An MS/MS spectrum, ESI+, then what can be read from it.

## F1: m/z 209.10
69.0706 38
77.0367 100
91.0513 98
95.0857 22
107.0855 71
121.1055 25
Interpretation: Reads as inorganic or metal-containing ion. A better scan would help confirm this. (p = 0.78). It comes off at 18.2 min.

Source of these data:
Organism: Mus musculus
Instrument: ABI Sciex 5600 TripleTOF
Genotype: Ahr heterozygous (Ahr+/-)
Material: serum
Treatment: none (chow diet)
This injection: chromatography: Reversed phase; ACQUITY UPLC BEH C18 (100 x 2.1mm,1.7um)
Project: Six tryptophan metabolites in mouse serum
